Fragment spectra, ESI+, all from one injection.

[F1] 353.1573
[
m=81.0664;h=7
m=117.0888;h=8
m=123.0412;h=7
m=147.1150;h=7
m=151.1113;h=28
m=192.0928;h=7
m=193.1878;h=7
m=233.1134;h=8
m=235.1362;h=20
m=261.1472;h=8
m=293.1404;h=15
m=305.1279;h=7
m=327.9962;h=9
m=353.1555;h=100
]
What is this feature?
Best ion formula, uncertain: C16H26NaO7+. RT = 256 s

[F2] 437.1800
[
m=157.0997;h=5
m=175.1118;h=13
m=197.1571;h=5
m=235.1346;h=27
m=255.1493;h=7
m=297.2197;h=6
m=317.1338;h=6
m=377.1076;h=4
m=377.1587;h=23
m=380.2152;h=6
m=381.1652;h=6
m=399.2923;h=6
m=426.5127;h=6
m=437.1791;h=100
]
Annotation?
Best ion formula, uncertain: C20H30NaO9+. A better scan would help confirm this. RT = 257 s

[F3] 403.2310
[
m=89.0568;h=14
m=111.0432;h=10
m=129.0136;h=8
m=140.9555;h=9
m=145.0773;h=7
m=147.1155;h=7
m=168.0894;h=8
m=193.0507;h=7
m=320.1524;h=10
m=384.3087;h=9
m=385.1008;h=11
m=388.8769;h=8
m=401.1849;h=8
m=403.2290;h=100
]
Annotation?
Best ion formula, uncertain: C24H35O3S+. A better scan would help confirm this. RT = 253 s

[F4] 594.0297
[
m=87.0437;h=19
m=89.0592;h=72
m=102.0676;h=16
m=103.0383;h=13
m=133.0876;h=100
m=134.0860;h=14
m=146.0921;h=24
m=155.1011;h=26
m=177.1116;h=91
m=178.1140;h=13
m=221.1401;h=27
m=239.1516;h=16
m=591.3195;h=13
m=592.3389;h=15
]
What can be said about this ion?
Fragments with one fitting formula: 103.0383 C4H7O3+, 89.0592 C4H9O2+, 87.0437 C4H7O2+. No formula scored well. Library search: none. RT = 239 s

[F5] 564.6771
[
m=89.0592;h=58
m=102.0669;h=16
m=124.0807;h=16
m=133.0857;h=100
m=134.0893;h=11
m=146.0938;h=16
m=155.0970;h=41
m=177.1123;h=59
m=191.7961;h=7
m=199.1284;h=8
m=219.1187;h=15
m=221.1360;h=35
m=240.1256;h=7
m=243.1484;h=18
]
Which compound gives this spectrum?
Fragments with one fitting formula: 89.0592 C4H9O2+. No formula scored well. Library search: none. RT = 236 s

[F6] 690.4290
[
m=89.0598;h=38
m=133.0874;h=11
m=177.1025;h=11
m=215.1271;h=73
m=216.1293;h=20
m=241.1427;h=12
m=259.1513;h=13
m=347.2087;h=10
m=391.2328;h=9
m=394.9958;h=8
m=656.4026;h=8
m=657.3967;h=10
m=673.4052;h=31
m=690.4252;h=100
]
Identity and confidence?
Ion C31H64NO15+, likely [M+NH4]+ of C31H60O15; structure open. A better scan would help confirm this. RT = 241 s.
Ranked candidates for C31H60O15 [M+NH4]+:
O=C(O)CCCCCCCC(=O)OCCOCCOCCOCCOCCOCCOCCOCCOCCOCCOCCO (in silico) 0.16
something else 0.84
Assigned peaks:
89.0598: C4H9O2+
215.1271: C11H19O4+
241.1427: C13H21O4+
347.2087: C20H29NO4+•
690.4252: C31H64NO15+ precursor

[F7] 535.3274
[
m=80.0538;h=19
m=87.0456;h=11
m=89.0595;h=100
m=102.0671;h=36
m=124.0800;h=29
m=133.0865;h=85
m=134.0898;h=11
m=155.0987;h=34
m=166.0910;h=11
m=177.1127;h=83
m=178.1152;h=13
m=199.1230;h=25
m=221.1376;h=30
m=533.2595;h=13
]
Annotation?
Best ion formula, uncertain: C30H47O8+. A better scan would help confirm this. RT = 234 s

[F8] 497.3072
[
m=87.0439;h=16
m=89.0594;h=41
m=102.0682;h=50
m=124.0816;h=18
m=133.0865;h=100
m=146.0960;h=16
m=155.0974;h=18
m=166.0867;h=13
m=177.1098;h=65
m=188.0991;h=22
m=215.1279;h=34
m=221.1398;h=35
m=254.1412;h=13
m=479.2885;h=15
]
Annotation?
Best ion formula, uncertain: C27H45O8+. A better scan would help confirm this. RT = 230 s.
Assigned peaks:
87.0439: C4H7O2+
215.1279: C11H19O4+

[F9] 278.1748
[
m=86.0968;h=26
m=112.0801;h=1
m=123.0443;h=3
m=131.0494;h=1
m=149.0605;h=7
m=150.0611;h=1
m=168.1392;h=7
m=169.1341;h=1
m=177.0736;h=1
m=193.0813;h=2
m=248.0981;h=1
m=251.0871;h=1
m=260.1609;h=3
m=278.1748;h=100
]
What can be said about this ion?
Ion C16H24NO3+, likely [M+H]+ of C16H23NO3; structure open. A better scan would help confirm this. RT = 233 s.
Ranked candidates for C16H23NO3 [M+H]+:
O=C(CCCCc1ccc(O)c(O)c1)N1CCCCC1 0.18
something else 0.82
Assigned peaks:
86.0968: C5H12N+
123.0443: C7H7O2+
131.0494: C9H7O+
278.1748: C16H24NO3+ precursor

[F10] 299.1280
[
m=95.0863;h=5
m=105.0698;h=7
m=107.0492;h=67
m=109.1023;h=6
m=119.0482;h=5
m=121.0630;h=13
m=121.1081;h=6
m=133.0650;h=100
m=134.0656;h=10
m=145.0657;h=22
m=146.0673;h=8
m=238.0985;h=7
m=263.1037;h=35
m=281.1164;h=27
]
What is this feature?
Tentatively Enterolactone, O=C1OCC(Cc2cccc(O)c2)C1Cc1cccc(O)c1 (C18H18O4, [M+H]+). A better scan would help confirm this. RT = 241 s.
Ranked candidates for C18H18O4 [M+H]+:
Enterolactone, O=C1OCC(Cc2cccc(O)c2)C1Cc1cccc(O)c1 0.54
3,4-bis[(4-hydroxyphenyl)methyl]oxolan-2-one, O=C1OCC(Cc2ccc(O)cc2)C1Cc1ccc(O)cc1 0.06
something else 0.40
Assigned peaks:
95.0863: C7H11+
105.0698: C8H9+
107.0492: C7H7O+
119.0482: C8H7O+
133.0650: C9H9O+
281.1164: C18H17O3+ (H2O lost)

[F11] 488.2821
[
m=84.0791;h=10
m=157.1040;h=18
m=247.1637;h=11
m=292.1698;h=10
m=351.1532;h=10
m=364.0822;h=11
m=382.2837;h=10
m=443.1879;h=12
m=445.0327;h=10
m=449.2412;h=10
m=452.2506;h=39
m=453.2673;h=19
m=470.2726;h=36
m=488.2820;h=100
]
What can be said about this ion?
Neutral losses: H2O to 470.2726. No formula scored well. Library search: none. RT = 246 s

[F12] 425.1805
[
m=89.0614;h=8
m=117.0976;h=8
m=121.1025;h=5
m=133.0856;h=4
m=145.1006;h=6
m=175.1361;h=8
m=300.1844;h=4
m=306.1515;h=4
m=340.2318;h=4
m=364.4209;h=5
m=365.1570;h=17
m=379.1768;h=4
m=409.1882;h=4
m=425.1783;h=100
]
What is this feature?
Best ion formula, uncertain: C19H30NaO9+. A better scan would help confirm this. RT = 249 s

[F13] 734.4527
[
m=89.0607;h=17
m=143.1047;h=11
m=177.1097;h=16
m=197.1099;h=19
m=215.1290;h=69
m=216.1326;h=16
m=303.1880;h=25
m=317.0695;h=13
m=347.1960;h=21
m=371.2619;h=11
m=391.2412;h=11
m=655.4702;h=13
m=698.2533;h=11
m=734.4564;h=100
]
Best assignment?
Composition C33H68NO16+; not identified further. A better scan would help confirm this. RT = 242 s

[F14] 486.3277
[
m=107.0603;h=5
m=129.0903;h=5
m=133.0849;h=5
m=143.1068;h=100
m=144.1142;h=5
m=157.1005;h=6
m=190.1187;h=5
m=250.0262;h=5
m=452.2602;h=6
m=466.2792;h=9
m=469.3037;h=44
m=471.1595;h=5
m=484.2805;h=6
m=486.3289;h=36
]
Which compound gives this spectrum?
Best ion formula, uncertain: C22H48NO10+. This ion alone may not settle the call. RT = 258 s.
Assigned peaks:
129.0903: C7H13O2+
133.0849: C6H13O3+
143.1068: C8H15O2+
157.1005: C12H13+
486.3289: C22H48NO10+ precursor

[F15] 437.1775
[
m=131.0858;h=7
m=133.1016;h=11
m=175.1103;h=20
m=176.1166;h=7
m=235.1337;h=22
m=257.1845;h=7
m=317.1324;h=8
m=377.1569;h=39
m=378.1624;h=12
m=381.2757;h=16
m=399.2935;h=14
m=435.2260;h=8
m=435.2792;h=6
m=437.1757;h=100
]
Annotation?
Best ion formula, uncertain: C20H30NaO9+. RT = 257 s.
Assigned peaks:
131.0858: C10H11+
133.1016: C10H13+
175.1103: C12H15O+
235.1337: C14H19O3+
377.1569: C18H26NaO7+ (C2H4O2 lost)
437.1757: C20H30NaO9+ precursor

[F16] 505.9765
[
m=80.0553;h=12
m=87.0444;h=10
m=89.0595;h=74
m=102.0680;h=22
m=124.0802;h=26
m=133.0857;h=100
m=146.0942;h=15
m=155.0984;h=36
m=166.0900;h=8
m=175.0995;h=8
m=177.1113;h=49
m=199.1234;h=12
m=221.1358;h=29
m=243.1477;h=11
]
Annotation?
Fragments with one fitting formula: 89.0595 C4H9O2+, 87.0444 C4H7O2+. No formula scored well. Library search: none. RT = 231 s

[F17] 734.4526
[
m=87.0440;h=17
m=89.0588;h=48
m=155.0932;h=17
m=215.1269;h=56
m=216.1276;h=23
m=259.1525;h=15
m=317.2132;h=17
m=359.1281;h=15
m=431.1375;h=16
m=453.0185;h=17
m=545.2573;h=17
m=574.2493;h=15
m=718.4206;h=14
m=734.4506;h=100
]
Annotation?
Composition C33H68NO16+; not identified further. A better scan would help confirm this. RT = 242 s

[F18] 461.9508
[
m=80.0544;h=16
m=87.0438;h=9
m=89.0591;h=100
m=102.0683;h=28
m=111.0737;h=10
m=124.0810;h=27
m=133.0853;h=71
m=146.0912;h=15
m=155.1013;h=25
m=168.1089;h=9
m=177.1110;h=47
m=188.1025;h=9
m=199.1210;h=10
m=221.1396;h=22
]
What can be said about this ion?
Fragments with one fitting formula: 146.0912 C5H12N3O2+, 89.0591 C4H9O2+, 87.0438 C4H7O2+. No formula scored well. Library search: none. RT = 227 s

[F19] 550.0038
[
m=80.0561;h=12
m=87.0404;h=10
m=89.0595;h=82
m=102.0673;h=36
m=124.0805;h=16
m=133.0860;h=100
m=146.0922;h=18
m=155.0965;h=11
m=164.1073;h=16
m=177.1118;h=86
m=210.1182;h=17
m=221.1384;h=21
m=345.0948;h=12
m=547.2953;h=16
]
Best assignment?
Fragments with one fitting formula: 164.1073 C10H14NO+, 133.0860 C6H13O3+, 89.0595 C4H9O2+. No formula scored well. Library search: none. RT = 235 s

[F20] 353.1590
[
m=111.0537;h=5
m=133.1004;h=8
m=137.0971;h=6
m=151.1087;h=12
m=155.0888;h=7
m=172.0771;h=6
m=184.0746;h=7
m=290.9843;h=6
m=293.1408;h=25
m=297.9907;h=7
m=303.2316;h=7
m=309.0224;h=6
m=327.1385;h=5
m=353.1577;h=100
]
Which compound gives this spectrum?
Composition C16H26NaO7+; not identified further. A better scan would help confirm this. RT = 255 s

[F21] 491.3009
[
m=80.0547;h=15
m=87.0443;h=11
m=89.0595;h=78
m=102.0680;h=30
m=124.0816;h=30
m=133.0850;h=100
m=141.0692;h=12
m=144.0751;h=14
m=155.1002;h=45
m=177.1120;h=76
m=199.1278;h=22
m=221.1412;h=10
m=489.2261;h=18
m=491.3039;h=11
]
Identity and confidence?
Best ion formula, uncertain: C28H43O7+. This ion alone may not settle the call. RT = 229 s.
Assigned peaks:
87.0443: C4H7O2+
141.0692: C11H9+
491.3039: C28H43O7+ precursor

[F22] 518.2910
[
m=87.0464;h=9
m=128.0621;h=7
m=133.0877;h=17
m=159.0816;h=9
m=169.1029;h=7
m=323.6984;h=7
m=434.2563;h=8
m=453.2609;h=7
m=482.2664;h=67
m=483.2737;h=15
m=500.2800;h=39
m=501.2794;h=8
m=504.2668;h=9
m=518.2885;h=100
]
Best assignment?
Neutral losses: H2O to 500.2800. No formula scored well. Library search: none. RT = 228 s

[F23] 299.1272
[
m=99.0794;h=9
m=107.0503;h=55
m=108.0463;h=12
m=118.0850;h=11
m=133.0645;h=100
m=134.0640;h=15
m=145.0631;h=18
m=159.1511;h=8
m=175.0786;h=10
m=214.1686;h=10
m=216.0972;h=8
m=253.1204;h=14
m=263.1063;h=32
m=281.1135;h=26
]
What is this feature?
Tentatively Enterolactone, O=C1OCC(Cc2cccc(O)c2)C1Cc1cccc(O)c1 (C18H18O4, [M+H]+). RT = 241 s

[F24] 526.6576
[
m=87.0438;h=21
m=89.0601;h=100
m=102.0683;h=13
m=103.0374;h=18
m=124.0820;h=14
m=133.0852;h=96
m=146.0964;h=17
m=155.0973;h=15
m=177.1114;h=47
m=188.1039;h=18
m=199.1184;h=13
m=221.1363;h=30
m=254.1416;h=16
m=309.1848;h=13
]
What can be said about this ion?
Fragments with one fitting formula: 146.0964 C10H12N+, 89.0601 C4H9O2+, 87.0438 C4H7O2+. No formula scored well. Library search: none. RT = 233 s

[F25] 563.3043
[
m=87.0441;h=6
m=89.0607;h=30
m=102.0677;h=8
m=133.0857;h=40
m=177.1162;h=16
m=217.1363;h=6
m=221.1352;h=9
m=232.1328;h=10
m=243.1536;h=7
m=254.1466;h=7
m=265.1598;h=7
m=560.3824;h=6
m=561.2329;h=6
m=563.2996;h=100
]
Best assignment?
Best ion formula, uncertain: C25H48NaO12+. This ion alone may not settle the call. RT = 234 s

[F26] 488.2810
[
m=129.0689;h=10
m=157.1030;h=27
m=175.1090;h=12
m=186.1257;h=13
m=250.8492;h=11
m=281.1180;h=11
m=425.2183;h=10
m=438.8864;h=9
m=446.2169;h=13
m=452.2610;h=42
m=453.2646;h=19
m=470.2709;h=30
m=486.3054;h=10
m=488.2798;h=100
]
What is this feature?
Neutral losses: H2O to 470.2709, 2 H2O to 452.2610. Fragments with one fitting formula: 129.0689 C10H9+. No formula scored well. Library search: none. RT = 247 s

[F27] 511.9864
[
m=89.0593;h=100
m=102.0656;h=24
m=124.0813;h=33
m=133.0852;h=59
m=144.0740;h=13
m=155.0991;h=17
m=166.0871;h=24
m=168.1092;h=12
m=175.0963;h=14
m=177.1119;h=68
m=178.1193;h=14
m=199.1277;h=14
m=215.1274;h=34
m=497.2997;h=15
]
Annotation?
Fragments with one fitting formula: 102.0656 C3H8N3O+, 89.0593 C4H9O2+. No formula scored well. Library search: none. RT = 232 s

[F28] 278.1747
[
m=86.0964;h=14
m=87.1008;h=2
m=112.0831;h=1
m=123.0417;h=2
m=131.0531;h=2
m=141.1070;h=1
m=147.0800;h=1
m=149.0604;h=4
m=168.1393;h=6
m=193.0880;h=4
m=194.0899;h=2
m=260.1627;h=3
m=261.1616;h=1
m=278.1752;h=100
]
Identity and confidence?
Ion C16H24NO3+, likely [M+H]+ of C16H23NO3; structure open. RT = 235 s.
Ranked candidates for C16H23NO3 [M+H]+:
O=C(CCCCc1ccc(O)c(O)c1)N1CCCCC1 0.38
something else 0.62
Assigned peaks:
86.0964: C5H12N+
147.0800: C10H11O+
149.0604: C9H9O2+
260.1627: C16H22NO2+ (H2O lost)
278.1752: C16H24NO3+ precursor

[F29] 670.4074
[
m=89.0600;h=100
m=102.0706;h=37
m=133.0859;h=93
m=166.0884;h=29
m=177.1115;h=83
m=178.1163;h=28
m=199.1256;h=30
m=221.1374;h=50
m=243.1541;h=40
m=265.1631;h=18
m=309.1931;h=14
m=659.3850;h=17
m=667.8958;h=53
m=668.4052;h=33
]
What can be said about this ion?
Fragments with one fitting formula: 133.0859 C6H13O3+, 89.0600 C4H9O2+. No formula scored well. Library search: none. RT = 226 s

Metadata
Source: Homo sapiens
Mass spectrometer: maXis impact HD
Preparation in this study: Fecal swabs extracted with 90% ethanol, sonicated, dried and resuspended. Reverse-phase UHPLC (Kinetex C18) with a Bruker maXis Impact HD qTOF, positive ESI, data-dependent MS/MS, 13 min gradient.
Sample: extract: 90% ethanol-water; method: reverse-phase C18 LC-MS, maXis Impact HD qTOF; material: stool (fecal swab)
Project: American Gut Phase 1 - Metabolomics
